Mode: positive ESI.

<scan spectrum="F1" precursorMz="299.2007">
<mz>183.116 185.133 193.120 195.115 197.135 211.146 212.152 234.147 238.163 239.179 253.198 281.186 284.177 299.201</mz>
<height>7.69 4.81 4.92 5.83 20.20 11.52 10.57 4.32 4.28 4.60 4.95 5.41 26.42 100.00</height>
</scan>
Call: Composition C20H27O2+; not identified further. Retention 5.5 min.

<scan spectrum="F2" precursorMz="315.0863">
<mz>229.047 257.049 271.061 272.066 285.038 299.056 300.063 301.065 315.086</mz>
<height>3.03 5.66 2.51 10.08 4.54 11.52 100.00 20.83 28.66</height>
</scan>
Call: Likely formula C17H14O6 ([M+H]+, ion C17H15O6+). This scan alone may not settle the call. Confidence 0.84. Retention 5.5 min.
Peaks: m/z 285.038 C15H9O6+; m/z 300.063 C16H12O6+•; m/z 315.086 precursor

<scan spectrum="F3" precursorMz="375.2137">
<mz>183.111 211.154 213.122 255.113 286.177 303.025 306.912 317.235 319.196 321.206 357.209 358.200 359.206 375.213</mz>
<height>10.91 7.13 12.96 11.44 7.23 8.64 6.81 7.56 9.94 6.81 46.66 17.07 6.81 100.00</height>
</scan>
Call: Likely formula C20H32O5 ([M+Na]+, ion C20H32NaO5+). Retention 5.6 min.

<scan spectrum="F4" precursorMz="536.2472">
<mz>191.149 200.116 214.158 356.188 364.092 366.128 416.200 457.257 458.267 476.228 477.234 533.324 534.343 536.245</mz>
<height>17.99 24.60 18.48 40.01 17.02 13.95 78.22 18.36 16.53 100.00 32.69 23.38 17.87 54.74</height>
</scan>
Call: Ion formula probably C25H39NNaO10+. This scan alone may not settle the call. Confidence 0.78. Retention 5.7 min.
Peaks: m/z 200.116 C12H17NaO+•; m/z 214.158 C15H20N+; m/z 366.128 C16H23NaO8+•; m/z 476.228 C25H34NO8+; m/z 536.245 precursor

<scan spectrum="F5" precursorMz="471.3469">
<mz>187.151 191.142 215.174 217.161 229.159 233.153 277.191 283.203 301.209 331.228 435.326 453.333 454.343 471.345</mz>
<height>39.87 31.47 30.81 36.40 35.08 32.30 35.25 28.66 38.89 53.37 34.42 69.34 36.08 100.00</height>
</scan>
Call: Composition C30H47O4+; not identified further. Much of the strong signal is not assigned to this ion. Retention 5.7 min.

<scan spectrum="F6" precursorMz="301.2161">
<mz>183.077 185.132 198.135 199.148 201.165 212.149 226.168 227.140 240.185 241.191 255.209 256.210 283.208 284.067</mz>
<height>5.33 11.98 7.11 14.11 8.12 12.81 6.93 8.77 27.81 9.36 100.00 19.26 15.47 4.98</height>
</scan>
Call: Composition C20H29O2+; not identified further. This scan alone may not settle the call. Retention 5.8 min.

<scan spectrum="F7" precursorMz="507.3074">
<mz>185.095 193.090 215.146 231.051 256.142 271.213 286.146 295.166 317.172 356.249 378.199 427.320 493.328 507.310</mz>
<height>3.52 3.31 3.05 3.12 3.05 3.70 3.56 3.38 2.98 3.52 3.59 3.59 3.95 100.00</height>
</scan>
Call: Composition C30H44NaO5+; not identified further. This ion alone may not settle the call. Retention 5.9 min.

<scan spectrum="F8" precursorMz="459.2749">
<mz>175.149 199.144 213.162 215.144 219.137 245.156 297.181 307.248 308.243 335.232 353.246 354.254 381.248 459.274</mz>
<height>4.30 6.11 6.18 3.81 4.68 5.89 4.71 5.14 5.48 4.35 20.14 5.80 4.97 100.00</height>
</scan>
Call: Ion formula probably C27H39O6+. This scan alone may not settle the call. Retention 6.0 min.

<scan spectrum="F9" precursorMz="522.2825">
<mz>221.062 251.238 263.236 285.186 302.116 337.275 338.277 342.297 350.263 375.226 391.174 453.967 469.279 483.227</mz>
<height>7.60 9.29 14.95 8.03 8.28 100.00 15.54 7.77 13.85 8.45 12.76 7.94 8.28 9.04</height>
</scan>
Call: Tentatively the lipid LPS 18:2 (C24H44NO9P, [M+H]+). Confidence 0.57. Retention 6.1 min.
Peaks: m/z 263.236 C18H31O+; m/z 302.116 C13H21NO5P+; m/z 337.275 C21H37O3+; m/z 391.174 C17H30NO7P+•

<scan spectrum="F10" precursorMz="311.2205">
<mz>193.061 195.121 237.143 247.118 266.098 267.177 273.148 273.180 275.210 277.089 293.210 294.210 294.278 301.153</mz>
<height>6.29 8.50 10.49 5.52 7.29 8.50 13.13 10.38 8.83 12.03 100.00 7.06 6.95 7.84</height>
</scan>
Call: Ion formula probably C18H31O4+. This scan alone may not settle the call. Confidence 0.79. Retention 6.1 min.
Chance of each structure for C18H30O4 [M+H]+: Plymuthipyranone B, CCCCCCCCCC1CC(=O)C(=C(O)CCC)C(=O)O1: 0.11; 3-(1-hydroxydecylidene)-6-propyloxane-2,4-dione, CCCCCCCCCC(O)=C1C(=O)CC(CCC)OC1=O: 0.03; other: 0.86
Peaks: m/z 293.210 C18H29O3+

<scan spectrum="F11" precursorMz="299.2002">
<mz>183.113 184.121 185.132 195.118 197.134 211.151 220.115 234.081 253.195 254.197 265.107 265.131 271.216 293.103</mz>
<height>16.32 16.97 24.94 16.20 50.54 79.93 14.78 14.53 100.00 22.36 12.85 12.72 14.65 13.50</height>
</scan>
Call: Composition C20H27O2+; not identified further. Much of the strong signal is not assigned to this ion. Retention 6.2 min.

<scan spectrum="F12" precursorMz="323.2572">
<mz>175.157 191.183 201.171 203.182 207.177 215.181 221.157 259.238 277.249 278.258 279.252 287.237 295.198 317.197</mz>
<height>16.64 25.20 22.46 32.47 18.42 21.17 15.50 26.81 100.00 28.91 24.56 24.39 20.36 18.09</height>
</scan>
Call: Ion formula probably C20H35O3+. Much of the strong signal is not assigned to this ion. Retention 6.2 min.

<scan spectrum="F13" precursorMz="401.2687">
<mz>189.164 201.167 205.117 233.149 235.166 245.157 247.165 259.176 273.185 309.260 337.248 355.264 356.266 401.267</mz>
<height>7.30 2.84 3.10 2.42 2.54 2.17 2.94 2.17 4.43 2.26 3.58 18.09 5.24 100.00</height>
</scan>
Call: Composition C25H37O4+; not identified further. Retention 6.4 min.

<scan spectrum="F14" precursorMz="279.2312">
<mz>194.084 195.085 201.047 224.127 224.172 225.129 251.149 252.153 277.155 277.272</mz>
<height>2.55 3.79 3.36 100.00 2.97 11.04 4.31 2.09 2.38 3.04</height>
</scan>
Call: Ion formula probably C18H31O2+. Much of the strong signal is not assigned to this ion. Retention 6.5 min.

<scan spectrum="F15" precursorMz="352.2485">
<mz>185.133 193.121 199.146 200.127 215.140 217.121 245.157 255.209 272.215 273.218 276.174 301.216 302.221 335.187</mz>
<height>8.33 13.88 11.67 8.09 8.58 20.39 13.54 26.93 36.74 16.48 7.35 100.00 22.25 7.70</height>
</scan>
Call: Ion formula probably C20H34NO4+. Retention 6.6 min.

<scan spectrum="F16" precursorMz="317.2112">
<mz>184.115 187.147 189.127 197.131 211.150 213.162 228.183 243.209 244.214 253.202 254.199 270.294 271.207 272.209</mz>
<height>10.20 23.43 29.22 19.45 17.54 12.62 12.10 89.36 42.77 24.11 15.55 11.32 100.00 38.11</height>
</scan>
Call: Composition C20H29O3+; not identified further. Retention 6.6 min.

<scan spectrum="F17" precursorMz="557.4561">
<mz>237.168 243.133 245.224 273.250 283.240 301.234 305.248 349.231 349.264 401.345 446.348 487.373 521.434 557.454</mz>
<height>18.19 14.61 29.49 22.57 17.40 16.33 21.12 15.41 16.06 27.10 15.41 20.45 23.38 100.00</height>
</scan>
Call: Ion formula probably C36H61O4+. Much of the strong signal is not assigned to this ion. Retention 6.6 min.

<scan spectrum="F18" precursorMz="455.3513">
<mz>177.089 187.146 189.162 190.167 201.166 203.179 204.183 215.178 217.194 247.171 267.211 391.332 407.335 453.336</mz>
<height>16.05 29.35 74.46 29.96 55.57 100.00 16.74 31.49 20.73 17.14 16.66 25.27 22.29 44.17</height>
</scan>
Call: Composition C30H47O3+; not identified further. Retention 6.6 min.

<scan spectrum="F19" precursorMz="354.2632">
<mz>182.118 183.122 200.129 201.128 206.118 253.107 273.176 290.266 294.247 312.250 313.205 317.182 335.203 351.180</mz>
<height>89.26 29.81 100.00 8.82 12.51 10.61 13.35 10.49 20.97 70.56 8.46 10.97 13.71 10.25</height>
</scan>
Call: Composition C20H36NO4+; not identified further. This scan alone may not settle the call. Much of the strong signal is not assigned to this ion. Retention 6.6 min.

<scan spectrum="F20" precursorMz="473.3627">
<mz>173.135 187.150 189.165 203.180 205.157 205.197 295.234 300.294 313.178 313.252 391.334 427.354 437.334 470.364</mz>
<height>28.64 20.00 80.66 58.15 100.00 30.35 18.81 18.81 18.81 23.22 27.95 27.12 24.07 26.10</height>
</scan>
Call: Composition C30H49O4+; not identified further. Much of the strong signal is not assigned to this ion. Retention 6.8 min.

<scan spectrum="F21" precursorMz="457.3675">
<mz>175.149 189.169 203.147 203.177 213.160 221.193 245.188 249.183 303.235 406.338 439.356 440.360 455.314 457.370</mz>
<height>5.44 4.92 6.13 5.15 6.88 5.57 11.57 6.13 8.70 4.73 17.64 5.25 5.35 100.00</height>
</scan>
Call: Composition C30H49O3+; not identified further. Retention 6.9 min.

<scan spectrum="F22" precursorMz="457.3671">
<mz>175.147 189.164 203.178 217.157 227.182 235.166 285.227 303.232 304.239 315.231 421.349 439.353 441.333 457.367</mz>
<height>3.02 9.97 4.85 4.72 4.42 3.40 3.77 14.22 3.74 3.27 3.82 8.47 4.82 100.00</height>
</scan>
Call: Composition C30H49O3+; not identified further. Retention 6.9 min.

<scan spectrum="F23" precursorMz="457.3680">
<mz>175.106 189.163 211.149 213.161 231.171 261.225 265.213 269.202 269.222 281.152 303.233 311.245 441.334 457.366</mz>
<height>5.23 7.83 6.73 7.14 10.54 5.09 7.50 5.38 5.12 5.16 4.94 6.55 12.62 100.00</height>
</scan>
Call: Ion formula probably C30H49O3+. Retention 6.9 min.

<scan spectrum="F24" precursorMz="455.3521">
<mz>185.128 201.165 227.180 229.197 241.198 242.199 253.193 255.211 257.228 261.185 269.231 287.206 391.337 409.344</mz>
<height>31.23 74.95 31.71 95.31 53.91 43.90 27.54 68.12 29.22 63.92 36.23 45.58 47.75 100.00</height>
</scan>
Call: Composition C30H47O3+; not identified further. Retention 6.9 min.

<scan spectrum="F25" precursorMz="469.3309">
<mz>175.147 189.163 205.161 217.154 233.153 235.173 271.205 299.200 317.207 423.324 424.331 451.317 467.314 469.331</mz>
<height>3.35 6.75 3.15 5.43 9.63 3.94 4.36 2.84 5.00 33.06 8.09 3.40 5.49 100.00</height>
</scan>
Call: Composition C30H45O4+; not identified further. This scan alone may not settle the call. Confidence 0.97. Retention 7.0 min.
Chance of each structure: 3-oxoglycyrrhetinic acid, CC1(C(=O)O)CCC2(C)CCC3(C)C(=CC(=O)C4C5(C)CCC(=O)C(C)(C)C5CCC43C)C2C1 as [M+H]+: 0.21; Quillaic acid, CC1(C)CCC2(C(=O)O)C(O)CC3(C)C(=CCC4C5(C)CCC(O)C(C)(C=O)C5CCC43C)C2C1 as [M+H-H2O]+: 0.05; other: 0.74
Peaks: m/z 175.147 C13H19+; m/z 189.163 C14H21+; m/z 233.153 C15H21O2+; m/z 271.205 C19H27O+; m/z 299.200 C20H27O2+; m/z 423.324 C29H43O2+; m/z 469.331 precursor

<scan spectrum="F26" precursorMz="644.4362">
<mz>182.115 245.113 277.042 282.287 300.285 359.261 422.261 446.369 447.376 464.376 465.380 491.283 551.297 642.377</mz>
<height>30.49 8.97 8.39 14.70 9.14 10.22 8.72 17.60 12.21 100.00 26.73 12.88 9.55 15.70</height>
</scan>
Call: Ion formula probably C34H62NO10+. This scan alone may not settle the call. Retention 7.1 min.

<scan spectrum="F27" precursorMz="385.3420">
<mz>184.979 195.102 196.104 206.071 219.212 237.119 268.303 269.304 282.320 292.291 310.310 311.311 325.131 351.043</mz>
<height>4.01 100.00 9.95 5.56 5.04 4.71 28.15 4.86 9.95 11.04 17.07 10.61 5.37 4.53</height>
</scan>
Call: Ion formula probably C22H45N2O3+. Confidence 0.65. Retention 7.2 min.
Peaks: m/z 195.102 C11H15O3+; m/z 310.310 C20H40NO+

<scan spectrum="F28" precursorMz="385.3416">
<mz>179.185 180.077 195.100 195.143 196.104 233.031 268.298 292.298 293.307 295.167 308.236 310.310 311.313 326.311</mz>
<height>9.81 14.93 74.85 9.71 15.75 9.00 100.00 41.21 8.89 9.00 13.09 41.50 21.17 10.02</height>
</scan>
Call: Ion formula probably C22H45N2O3+. This scan alone may not settle the call. Retention 7.2 min.

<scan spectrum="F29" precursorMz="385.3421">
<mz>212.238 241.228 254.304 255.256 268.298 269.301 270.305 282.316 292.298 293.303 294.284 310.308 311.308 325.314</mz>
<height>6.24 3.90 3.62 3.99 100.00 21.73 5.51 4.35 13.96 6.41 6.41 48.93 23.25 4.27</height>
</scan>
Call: Ion formula probably C22H45N2O3+. This scan alone may not settle the call. Retention 7.2 min.

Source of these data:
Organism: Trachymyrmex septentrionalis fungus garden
Acquired on: maXis
Study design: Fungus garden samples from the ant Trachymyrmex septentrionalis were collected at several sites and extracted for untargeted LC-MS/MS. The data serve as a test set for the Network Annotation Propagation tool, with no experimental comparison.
Sample: material: fungus garden; extract: dichloromethane/methanol; method: C18 reversed phase, ESI, maXis Q-TOF
Title: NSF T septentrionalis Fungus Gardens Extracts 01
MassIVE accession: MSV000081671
